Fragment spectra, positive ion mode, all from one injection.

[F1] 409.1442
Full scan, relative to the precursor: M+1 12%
m/z 43.052 (0.72) C3H7+
m/z 55.053 (1.00) C4H7+
m/z 61.039 (0.32)
m/z 69.069 (0.62) C5H9+
m/z 105.068 (0.36) C8H9+
m/z 209.114 (0.65) C12H17O3+
m/z 217.100 (0.50) C17H13+
m/z 281.079 (0.35) C17H13O4+
m/z 290.219 (0.37)
m/z 367.135 (0.50) C18H23O8+ (loss of C2H2O)
ID: Best ion formula, uncertain: C20H25O9+. This ion alone may not settle the call. Confidence 0.64. tR 11.1 min. CE 20.

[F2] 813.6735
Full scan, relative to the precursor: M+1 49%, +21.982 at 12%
m/z 86.096 (0.04)
m/z 124.998 (0.06)
m/z 184.071 (1.00) C5H15NO4P+
m/z 185.074 (0.05)
m/z 186.077 (0.08)
m/z 209.162 (0.05) C12H21N2O+
m/z 347.148 (0.04)
m/z 599.173 (0.04)
m/z 811.592 (0.05)
m/z 813.676 (0.19) precursor
ID: Likely the lipid SM 42:2;O2 (C47H93N2O6P, [M+H]+). A better scan would help confirm this. Confidence 0.87. tR 11.1 min. CE 20.

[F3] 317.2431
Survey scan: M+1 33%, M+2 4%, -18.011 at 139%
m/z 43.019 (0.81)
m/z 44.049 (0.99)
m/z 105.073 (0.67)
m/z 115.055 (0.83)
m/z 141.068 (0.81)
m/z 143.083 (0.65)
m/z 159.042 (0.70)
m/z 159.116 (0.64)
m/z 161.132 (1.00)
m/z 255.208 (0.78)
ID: The ion is C21H33O2+. A better scan would help confirm this. Much of the strong signal is not assigned to this ion. tR 11.1 min. CE 20.

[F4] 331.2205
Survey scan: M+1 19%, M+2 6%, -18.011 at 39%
m/z 43.018 (0.56) C2H3O+
m/z 43.053 (0.79) C3H7+
m/z 58.072 (1.00)
m/z 87.044 (0.71) C4H7O2+
m/z 115.050 (0.97) C4H7N2O2+
m/z 128.061 (0.57)
m/z 155.086 (0.83) C12H11+
m/z 172.063 (0.75)
m/z 217.014 (0.60)
m/z 285.120 (0.56)
ID: Best ion formula, uncertain: C16H31N2O5+. This ion alone may not settle the call. Confidence 0.72. tR 11.1 min. CE 20.

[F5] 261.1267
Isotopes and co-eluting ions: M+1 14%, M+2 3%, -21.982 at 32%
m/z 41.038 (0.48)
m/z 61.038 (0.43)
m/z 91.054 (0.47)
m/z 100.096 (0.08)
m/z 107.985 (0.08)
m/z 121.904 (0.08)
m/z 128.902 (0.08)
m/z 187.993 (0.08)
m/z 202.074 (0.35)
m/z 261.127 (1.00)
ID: Low-mass fragments fit 41.038 C3H5+. No confident formula. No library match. tR 11.1 min. CE 20.

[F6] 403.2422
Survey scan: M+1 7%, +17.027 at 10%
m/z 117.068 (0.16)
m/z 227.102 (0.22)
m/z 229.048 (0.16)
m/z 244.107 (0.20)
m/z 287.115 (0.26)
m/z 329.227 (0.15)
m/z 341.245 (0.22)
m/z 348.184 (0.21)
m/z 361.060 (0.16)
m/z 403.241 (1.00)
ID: Best ion formula, uncertain: C22H36NaO5+. This ion alone may not settle the call. tR 11.1 min. CE 20.

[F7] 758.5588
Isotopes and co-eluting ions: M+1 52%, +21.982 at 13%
m/z 86.103 (0.02)
m/z 104.106 (0.02)
m/z 124.997 (0.06)
m/z 184.071 (1.00) C5H15NO4P+
m/z 185.074 (0.03)
m/z 204.085 (0.02)
m/z 339.278 (0.02)
m/z 357.235 (0.01)
m/z 377.053 (0.02)
m/z 758.557 (0.25) precursor
ID: A weak lead: PC 34:2, C42H80NO8P, [M+H]+. Confidence 0.54. tR 11.1 min. CE 20.

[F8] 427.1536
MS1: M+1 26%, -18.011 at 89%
m/z 57.068 (0.12) C4H9+
m/z 141.016 (0.11) C6H5O4+
m/z 153.053 (0.33) C8H9O3+
m/z 209.114 (1.00)
m/z 210.117 (0.11)
m/z 251.124 (0.15) C14H19O4+
m/z 254.174 (0.10)
m/z 317.133 (0.20) C18H21O5+
m/z 367.134 (0.24) C18H23O8+ (loss of C2H4O2)
m/z 409.143 (0.19) C20H25O9+ (loss of H2O)
ID: Best ion formula, uncertain: C20H27O10+. A better scan would help confirm this. Confidence 0.80. tR 11.1 min. CE 20.

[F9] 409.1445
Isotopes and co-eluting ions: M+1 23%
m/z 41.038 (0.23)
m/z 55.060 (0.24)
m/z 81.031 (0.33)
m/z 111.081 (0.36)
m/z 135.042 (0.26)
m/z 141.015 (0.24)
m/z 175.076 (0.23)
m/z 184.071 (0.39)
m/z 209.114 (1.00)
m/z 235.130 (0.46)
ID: Low-mass fragments fit 41.038 C3H5+. No confident formula. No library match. tR 11.1 min. CE 20.

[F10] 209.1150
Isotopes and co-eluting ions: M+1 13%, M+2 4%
m/z 60.079 (0.19)
m/z 65.037 (0.81) C5H5+
m/z 69.068 (1.00) C5H9+
m/z 88.103 (0.19)
m/z 109.135 (0.19)
m/z 140.128 (0.19)
m/z 153.054 (0.77) C8H9O3+ (loss of C4H8)
m/z 165.068 (0.62)
m/z 190.129 (0.66)
m/z 209.114 (0.85)
ID: Best ion formula, uncertain: C12H17O3+. A better scan would help confirm this. Confidence 0.70. tR 11.1 min. CE 20.
Ranked candidates for C12H16O3 [M+H]+: 3-tert-butyl-4-hydroxy-5-methylbenzoic acid, Cc1cc(C(=O)O)cc(C(C)(C)C)c1O: 24%; something else: 76%

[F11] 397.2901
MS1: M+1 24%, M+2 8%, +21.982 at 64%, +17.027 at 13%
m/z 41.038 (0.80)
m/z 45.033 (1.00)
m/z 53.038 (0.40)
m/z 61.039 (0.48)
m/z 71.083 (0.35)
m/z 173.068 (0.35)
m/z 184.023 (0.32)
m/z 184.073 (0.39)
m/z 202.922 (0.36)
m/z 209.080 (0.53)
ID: Low-mass fragments fit 71.083 C5H11+, 45.033 C2H5O+, 41.038 C3H5+. No confident formula. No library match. tR 11.1 min. CE 20.

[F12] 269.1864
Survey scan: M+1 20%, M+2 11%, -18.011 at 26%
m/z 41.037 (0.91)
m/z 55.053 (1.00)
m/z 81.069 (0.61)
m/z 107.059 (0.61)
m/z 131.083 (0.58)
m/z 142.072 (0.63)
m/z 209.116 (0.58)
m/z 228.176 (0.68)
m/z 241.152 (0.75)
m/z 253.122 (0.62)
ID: Best ion formula, uncertain: C19H25O+. A better scan would help confirm this. Much of the strong signal is not assigned to this ion. tR 11.1 min. CE 20.

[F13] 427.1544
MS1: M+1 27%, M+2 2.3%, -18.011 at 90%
m/z 120.056 (0.15)
m/z 135.042 (0.20) C8H7O2+
m/z 153.051 (0.19)
m/z 187.146 (0.15) C14H19+
m/z 209.115 (1.00) C12H17O3+
m/z 210.116 (0.18)
m/z 247.132 (0.16) C15H19O3+
m/z 251.124 (0.25) C14H19O4+
m/z 367.131 (0.16)
m/z 409.144 (0.34) C20H25O9+ (loss of H2O)
ID: Best ion formula, uncertain: C20H27O10+. A better scan would help confirm this. Confidence 0.85. tR 11.1 min. CE 20.

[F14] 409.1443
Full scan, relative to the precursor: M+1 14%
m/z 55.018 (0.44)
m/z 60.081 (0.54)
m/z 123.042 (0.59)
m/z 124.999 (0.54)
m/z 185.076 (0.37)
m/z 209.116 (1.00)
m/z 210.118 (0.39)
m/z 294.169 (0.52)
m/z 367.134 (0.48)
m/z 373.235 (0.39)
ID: Precursor loses C2H2O to 367.134. Low-mass fragments fit 60.081 C3H10N+, 55.018 C3H3O+. No confident formula. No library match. tR 11.1 min. CE 20.

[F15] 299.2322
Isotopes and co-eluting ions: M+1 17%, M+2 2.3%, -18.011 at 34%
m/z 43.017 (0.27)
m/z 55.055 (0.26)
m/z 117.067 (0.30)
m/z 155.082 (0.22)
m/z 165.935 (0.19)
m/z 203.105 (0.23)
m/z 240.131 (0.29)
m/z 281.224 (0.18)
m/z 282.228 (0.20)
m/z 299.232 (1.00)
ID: Best ion formula, uncertain: C21H31O+. A better scan would help confirm this. tR 11.1 min. CE 20.

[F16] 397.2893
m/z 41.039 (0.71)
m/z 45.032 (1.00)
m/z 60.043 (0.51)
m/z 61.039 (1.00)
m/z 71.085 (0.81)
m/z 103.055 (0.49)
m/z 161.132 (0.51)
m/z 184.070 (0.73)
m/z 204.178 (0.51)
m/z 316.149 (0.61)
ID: Low-mass fragments fit 71.085 C5H11+, 60.043 C2H6NO+, 45.032 C2H5O+, 41.039 C3H5+. No confident formula. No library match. The spectrum may be mixed. tR 11.1 min. CE 20.

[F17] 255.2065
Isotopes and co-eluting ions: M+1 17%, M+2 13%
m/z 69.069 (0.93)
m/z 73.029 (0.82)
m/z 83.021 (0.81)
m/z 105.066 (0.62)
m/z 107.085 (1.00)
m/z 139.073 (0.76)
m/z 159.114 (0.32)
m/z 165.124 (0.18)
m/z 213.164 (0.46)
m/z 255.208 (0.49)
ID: Low-mass fragments fit 73.029 C3H5O2+, 69.069 C5H9+. Tentative formulas, best first: C14H27N2O2+ 0.30. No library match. tR 11.1 min. CE 20.

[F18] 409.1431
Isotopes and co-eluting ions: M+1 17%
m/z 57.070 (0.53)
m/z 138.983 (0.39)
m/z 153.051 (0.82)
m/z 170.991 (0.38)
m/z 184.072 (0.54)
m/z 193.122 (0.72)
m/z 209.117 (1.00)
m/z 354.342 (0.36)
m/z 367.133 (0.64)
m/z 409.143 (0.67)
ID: Precursor loses C2H2O to 367.133. Low-mass fragments fit 57.070 C4H9+. No confident formula. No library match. tR 11.1 min. CE 20.

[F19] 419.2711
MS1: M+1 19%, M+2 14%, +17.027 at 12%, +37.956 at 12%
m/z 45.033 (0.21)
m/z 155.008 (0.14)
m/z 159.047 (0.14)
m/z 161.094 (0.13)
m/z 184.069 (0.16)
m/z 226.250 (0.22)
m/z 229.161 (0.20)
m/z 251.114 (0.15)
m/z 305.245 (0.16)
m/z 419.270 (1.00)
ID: Low-mass fragments fit 45.033 C2H5O+. No confident formula. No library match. tR 11.1 min. CE 20.

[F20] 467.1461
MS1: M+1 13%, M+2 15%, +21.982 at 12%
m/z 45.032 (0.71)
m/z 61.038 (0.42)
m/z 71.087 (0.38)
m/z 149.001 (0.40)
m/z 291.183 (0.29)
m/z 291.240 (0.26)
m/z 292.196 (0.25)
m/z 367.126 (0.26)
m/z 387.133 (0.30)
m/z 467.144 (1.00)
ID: Best ion formula, uncertain: C20H28NaO11+. A better scan would help confirm this. tR 11.1 min. CE 20.

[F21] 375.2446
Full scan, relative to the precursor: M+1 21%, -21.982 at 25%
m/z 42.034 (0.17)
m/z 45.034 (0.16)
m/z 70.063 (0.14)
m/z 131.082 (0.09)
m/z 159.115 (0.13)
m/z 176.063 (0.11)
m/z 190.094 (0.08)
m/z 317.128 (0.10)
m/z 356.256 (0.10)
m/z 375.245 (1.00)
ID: Low-mass fragments fit 45.034 C2H5O+, 42.034 C2H4N+. No confident formula. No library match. tR 11.1 min. CE 20.

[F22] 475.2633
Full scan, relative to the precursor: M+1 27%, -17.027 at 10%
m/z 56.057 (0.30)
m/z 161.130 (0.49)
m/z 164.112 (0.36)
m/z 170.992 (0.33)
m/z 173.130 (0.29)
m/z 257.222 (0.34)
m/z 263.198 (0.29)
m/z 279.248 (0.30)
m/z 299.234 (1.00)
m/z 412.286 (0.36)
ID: Precursor loses C6H8O6 to 299.234. No confident formula. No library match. tR 11.1 min. CE 20.

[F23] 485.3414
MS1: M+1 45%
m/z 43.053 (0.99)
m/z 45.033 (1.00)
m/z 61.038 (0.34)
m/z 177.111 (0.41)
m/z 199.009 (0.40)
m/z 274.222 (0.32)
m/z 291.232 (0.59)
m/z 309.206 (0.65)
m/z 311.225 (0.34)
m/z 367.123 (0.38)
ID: Low-mass fragments fit 45.033 C2H5O+, 43.053 C3H7+. No confident formula. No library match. tR 11.1 min. CE 20.

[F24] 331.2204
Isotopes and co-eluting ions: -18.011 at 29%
m/z 43.017 (0.60) C2H3O+
m/z 44.049 (0.71) C2H6N+
m/z 46.067 (0.64)
m/z 55.053 (1.00) C4H7+
m/z 57.033 (0.52) C3H5O+
m/z 93.865 (0.56)
m/z 130.048 (0.52) C5H8NO3+
m/z 155.105 (0.63) C9H15O2+
m/z 197.136 (0.60)
m/z 331.217 (0.92)
ID: Best ion formula, uncertain: C16H31N2O5+. This ion alone may not settle the call. Confidence 0.72. tR 11.1 min. CE 20.

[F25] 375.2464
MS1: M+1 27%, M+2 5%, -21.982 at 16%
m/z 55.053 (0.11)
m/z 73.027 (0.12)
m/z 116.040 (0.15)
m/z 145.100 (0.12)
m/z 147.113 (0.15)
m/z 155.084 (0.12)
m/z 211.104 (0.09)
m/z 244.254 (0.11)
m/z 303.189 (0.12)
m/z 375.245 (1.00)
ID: Low-mass fragments fit 73.027 C3H5O2+, 55.053 C4H7+. No confident formula. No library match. tR 11.1 min. CE 20.

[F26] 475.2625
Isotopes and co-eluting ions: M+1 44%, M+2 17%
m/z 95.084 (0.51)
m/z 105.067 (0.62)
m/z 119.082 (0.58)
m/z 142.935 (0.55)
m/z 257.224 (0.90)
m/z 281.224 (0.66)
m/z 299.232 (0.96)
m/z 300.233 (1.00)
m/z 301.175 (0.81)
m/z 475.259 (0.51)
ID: Precursor loses C6H8O6 to 299.232. Tentative formulas, best first: C22H39N2O9+ 0.11. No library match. tR 11.1 min. CE 20.

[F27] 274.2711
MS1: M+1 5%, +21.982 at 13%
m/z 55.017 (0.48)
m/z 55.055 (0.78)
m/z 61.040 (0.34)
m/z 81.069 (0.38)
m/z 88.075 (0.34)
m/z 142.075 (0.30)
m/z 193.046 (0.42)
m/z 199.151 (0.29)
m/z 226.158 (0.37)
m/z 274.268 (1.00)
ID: Low-mass fragments fit 88.075 C4H10NO+, 55.055 C4H7+, 55.017 C3H3O+. No confident formula. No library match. tR 11.1 min. CE 20.

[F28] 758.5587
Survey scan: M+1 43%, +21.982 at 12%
m/z 60.079 (0.02)
m/z 125.000 (0.04) C2H6O4P+
m/z 125.999 (0.02)
m/z 184.071 (1.00) C5H15NO4P+
m/z 185.073 (0.10)
m/z 258.151 (0.01)
m/z 551.502 (0.02)
m/z 697.155 (0.01)
m/z 718.951 (0.01)
m/z 758.559 (0.20) precursor
ID: A weak lead: PC 34:2, C42H80NO8P, [M+H]+. Confidence 0.54. tR 11.1 min. CE 20.

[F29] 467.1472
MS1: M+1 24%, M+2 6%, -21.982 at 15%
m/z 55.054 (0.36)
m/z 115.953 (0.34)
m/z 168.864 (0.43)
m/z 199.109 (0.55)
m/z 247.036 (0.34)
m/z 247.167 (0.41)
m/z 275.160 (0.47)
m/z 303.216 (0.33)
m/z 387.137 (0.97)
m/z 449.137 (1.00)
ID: Precursor loses H2O to 449.137. Low-mass fragments fit 55.054 C4H7+. No confident formula. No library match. tR 11.1 min. CE 20.

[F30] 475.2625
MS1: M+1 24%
m/z 45.032 (0.74) C2H5O+
m/z 56.056 (0.69)
m/z 105.068 (1.00) C8H9+
m/z 119.083 (0.69) C9H11+
m/z 146.109 (0.74)
m/z 147.114 (0.60) C11H15+
m/z 200.149 (0.58)
m/z 217.155 (0.69)
m/z 257.228 (0.72) C19H29+
m/z 377.202 (0.58)
ID: Best ion formula, uncertain: C27H39O7+. A better scan would help confirm this. Confidence 0.76. tR 11.1 min. CE 20.

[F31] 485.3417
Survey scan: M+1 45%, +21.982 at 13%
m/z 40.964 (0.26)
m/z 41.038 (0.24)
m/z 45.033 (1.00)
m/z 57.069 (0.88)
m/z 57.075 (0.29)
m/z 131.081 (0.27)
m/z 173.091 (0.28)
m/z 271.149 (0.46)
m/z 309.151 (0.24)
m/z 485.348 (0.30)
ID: Low-mass fragments fit 57.069 C4H9+, 45.033 C2H5O+, 41.038 C3H5+. No confident formula. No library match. tR 11.1 min. CE 20.

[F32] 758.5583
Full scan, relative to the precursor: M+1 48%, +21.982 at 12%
m/z 60.081 (0.03)
m/z 86.094 (0.01)
m/z 98.984 (0.02)
m/z 106.112 (0.02)
m/z 124.997 (0.05)
m/z 184.071 (1.00) C5H15NO4P+
m/z 185.075 (0.03)
m/z 263.231 (0.02)
m/z 607.201 (0.01)
m/z 758.562 (0.25) precursor
ID: A weak lead: PC 34:2, C42H80NO8P, [M+H]+. Confidence 0.54. tR 11.1 min. CE 20.

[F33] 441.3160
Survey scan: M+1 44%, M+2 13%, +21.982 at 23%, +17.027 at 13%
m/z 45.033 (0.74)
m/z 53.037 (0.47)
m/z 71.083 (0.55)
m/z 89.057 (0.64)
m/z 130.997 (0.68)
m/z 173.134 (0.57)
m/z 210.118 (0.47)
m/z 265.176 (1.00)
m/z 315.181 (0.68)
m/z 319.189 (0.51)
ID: Low-mass fragments fit 71.083 C5H11+, 45.033 C2H5O+. No confident formula. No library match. tR 11.1 min. CE 20.

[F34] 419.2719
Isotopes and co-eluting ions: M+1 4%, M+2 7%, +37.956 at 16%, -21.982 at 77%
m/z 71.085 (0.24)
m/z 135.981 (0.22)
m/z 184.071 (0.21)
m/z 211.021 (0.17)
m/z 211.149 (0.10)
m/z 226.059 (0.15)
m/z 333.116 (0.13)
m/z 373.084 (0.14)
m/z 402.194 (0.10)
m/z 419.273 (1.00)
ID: Low-mass fragments fit 71.085 C5H11+. No confident formula. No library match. tR 11.1 min. CE 20.

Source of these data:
Source: Homo sapiens
Mass spectrometer: Bruker TIMS tof MS
Extract: FASP filtrate
Material: urine
Sample metadata: factor: Metabolite peak Area; chromatography: Reversed phase; Bruker Intensity Solo 1.8 C18-2 (2.1 × 100 mm 1.8 μm 90 Å); sample source: Urine
Title: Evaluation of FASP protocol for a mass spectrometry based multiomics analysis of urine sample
